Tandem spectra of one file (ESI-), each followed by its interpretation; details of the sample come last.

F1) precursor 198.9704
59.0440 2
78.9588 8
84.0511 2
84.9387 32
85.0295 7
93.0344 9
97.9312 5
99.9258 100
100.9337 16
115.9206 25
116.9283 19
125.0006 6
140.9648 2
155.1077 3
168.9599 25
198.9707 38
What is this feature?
Likely inorganic or metal-containing ion. (p = 0.80). Retention time: 4.5 min. Collision energy 40.

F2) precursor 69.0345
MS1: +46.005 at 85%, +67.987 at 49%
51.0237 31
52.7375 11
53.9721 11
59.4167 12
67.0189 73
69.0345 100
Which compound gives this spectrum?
C4H5O-; most likely C4H6O as [M-H]-. No structure assigned. Retention time: 4.5 min. Collision energy 40.

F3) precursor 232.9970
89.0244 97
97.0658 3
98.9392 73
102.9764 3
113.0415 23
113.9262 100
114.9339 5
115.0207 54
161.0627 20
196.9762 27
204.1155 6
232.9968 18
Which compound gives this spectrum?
No confident match or formula. The spectrum may be mixed. Retention time: 4.5 min. Collision energy 40.

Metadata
Acquired on: Thermo Q Exactive HF-X Orbitrap
Study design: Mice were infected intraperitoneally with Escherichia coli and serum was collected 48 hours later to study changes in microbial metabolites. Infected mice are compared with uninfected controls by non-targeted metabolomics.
Run details: method: negative ion data-dependent MS/MS; run type: pooled QC; material: Blood (serum); chromatography: HILIC; SeQuant ZIC- pHILIC (150 x 2.1mm,5um)
Study: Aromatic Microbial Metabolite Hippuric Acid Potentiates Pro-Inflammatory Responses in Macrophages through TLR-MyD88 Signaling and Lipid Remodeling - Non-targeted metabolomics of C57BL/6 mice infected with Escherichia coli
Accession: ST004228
